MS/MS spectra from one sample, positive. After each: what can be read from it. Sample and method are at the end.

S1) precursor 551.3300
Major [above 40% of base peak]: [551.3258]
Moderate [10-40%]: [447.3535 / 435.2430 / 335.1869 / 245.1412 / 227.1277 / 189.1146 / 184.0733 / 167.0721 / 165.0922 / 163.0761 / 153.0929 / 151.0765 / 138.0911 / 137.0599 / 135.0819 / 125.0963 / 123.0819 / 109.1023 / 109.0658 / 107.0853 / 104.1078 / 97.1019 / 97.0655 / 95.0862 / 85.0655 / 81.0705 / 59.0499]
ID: Small ions: 151.0765 C9H11O2+, 109.1023 C8H13+, 109.0658 C7H9O+, 107.0853 C8H11+, 104.1078 C5H14NO+, 97.1019 C7H13+, 97.0655 C6H9O+, 95.0862 C7H11+, 85.0655 C5H9O+, 81.0705 C6H9+, 59.0499 C3H7O+. Often a marker: 104.1078 (choline); isomers are possible. No confident formula. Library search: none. It comes off at 216 s.

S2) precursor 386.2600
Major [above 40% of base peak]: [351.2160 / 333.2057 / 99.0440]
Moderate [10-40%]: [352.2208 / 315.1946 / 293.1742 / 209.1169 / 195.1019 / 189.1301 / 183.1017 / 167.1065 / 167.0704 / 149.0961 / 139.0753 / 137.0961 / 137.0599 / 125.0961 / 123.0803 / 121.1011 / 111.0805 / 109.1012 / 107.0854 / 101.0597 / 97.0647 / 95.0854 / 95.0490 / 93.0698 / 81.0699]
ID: Small ions: 121.1011 C9H13+, 109.1012 C8H13+, 107.0854 C8H11+, 95.0854 C7H11+, 93.0698 C7H9+, 81.0699 C6H9+. No confident formula. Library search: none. It comes off at 217 s.

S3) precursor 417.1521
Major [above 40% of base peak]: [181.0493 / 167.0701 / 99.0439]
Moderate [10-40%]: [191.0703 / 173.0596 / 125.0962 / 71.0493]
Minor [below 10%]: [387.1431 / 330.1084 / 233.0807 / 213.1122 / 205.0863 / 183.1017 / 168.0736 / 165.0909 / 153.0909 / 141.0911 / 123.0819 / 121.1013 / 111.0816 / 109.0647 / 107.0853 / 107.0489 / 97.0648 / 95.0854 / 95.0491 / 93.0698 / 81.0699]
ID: Likely formula C22H24O8 ([M+H]+, ion C22H25O8+). It comes off at 215 s.
Fragment ions: 387.1431: C21H23O7+ (loss of CH2O) | 233.0807: C13H13O4+ | 213.1122: C11H17O4+ | 205.0863: C12H13O3+ | 191.0703: C11H11O3+ | 183.1017: C10H15O3+ | 181.0493: C9H9O4+ | 173.0596: C11H9O2+ | 167.0701: C9H11O3+ | 165.0909: C10H13O2+ | 153.0909: C9H13O2+ | 141.0911: C8H13O2+ | 121.1013: C9H13+ | 111.0816: C7H11O+ | 109.0647: C7H9O+ | 107.0853: C8H11+ | 107.0489: C7H7O+ | 99.0439: C5H7O2+ | 97.0648: C6H9O+ | 95.0854: C7H11+ | 95.0491: C6H7O+ | 93.0698: C7H9+ | 81.0699: C6H9+ | 71.0493: C4H7O+
Ranked candidates: COc1cc(C2OCC3C(c4cc(OC)c5c(c4)OCO5)OCC23)cc(OC)c1O as [M+H]+ 0.07 | COc1cc(C2OCC3C(c4cc(OC)c(O)c(OC)c4)OCC23)cc(C=O)c1O as [M+H]+ 0.04 | Ciwujiatone, COc1cc(C(=O)C2COC(c3cc(OC)c(O)c(OC)c3)C2CO)cc(OC)c1O as [M+H-H2O]+ 0.04 | 1-Acetoxypinoresinol, COc1cc(C2OCC3(OC(C)=O)C(c4ccc(O)c(OC)c4)OCC23)ccc1O as [M+H]+ 0.04 | other 0.81

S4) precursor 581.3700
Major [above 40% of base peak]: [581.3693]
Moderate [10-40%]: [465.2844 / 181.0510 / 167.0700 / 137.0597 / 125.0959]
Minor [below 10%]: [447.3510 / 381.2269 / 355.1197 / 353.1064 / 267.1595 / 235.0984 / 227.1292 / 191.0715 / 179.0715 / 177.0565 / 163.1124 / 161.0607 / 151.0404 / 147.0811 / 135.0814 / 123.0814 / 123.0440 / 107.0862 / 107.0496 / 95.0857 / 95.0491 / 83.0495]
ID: Small ions: 163.1124 C11H15O+, 135.0814 C9H11O+, 107.0862 C8H11+, 95.0857 C7H11+. No confident formula. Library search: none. It comes off at 215 s.

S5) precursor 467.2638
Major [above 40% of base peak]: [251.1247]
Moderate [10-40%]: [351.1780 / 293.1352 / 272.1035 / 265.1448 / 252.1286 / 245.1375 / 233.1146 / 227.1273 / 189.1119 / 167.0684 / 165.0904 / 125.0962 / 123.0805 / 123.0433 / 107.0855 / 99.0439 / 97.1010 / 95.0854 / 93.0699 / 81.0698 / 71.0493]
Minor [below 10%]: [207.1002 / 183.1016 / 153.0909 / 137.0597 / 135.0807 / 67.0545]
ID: Ion formula probably C23H40NaO8+. The call may need more than this one scan. It comes off at 215 s.
Fragment ions: 351.1780: C17H28NaO6+ | 293.1352: C14H22NaO5+ | 265.1448: C15H21O4+ | 251.1247: C12H20NaO4+ | 233.1146: C12H18NaO3+ | 227.1273: C12H19O4+ | 189.1119: C9H17O4+ | 183.1016: C10H15O3+ | 167.0684: C7H12NaO3+ | 165.0904: C10H13O2+ | 153.0909: C9H13O2+ | 137.0597: C8H9O2+ | 135.0807: C9H11O+ | 123.0433: C7H7O2+ | 107.0855: C8H11+ | 99.0439: C5H7O2+ | 97.1010: C7H13+ | 95.0854: C7H11+ | 93.0699: C7H9+ | 81.0698: C6H9+ | 71.0493: C4H7O+ | 67.0545: C5H7+

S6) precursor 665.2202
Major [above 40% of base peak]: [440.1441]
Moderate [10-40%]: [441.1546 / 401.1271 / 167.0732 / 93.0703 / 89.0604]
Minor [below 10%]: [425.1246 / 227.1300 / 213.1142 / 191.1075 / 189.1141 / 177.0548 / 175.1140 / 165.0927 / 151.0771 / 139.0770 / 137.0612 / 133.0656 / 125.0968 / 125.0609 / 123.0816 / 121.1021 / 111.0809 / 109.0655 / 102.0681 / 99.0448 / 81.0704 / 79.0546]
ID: Likely formula C33H38O13 ([M+Na]+, ion C33H38NaO13+). Likely class: Furanoid lignans. A better scan would help confirm this. It comes off at 217 s.
Fragment ions: 191.1075: C12H15O2+ | 177.0548: C10H9O3+ | 133.0656: C9H9O+ | 125.0609: C7H9O2+ | 121.1021: C9H13+ | 111.0809: C7H11O+ | 109.0655: C7H9O+ | 99.0448: C5H7O2+ | 93.0703: C7H9+ | 89.0604: C4H9O2+ | 81.0704: C6H9+ | 79.0546: C6H7+
Ranked candidates for C33H38O13 [M+Na]+: HDPP-syringaresinol, COc1cc(C(=O)C(CO)Oc2c(OC)cc(C3OCC4C(c5cc(OC)c(O)c(OC)c5)OCC34)cc2OC)cc(OC)c1O (in silico) 0.20 | other 0.80

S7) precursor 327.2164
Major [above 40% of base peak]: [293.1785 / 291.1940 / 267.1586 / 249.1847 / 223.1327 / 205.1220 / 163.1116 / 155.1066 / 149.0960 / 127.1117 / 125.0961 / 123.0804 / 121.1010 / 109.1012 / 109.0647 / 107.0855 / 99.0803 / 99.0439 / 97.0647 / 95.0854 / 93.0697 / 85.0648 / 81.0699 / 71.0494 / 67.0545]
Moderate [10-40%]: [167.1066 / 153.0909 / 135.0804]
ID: Ion formula probably C18H31O5+. A better scan would help confirm this. It comes off at 216 s.
Fragment ions: 291.1940: C18H27O3+ (loss of 2 H2O) | 267.1586: C15H23O4+ (loss of C3H8O) | 249.1847: C16H25O2+ (loss of C2H6O3) | 223.1327: C13H19O3+ | 167.1066: C10H15O2+ | 163.1116: C11H15O+ | 155.1066: C9H15O2+ | 153.0909: C9H13O2+ | 149.0960: C10H13O+ | 135.0804: C9H11O+ | 127.1117: C8H15O+ | 121.1010: C9H13+ | 109.1012: C8H13+ | 109.0647: C7H9O+ | 107.0855: C8H11+ | 99.0803: C6H11O+ | 99.0439: C5H7O2+ | 97.0647: C6H9O+ | 95.0854: C7H11+ | 93.0697: C7H9+ | 85.0648: C5H9O+ | 81.0699: C6H9+ | 71.0494: C4H7O+ | 67.0545: C5H7+

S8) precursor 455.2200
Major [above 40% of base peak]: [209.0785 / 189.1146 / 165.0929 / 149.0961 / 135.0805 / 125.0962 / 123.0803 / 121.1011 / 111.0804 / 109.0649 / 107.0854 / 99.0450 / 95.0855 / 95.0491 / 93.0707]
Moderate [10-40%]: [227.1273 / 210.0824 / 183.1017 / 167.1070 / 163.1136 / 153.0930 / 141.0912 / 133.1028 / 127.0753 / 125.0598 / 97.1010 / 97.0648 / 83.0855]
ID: Small ions: 121.1011 C9H13+, 107.0854 C8H11+, 99.0450 C5H7O2+, 97.1010 C7H13+, 95.0855 C7H11+, 93.0707 C7H9+, 83.0855 C6H11+. No confident formula. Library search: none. It comes off at 216 s.

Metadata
Species: Homo sapiens
MS platform: Q Exactive
Preparation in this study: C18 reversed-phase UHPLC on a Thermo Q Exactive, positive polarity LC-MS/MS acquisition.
Method: C18 RP-UHPLC, positive mode, Q Exactive
Material: feces
Project: ONR HumanStudy
Tags: Sleep
Repository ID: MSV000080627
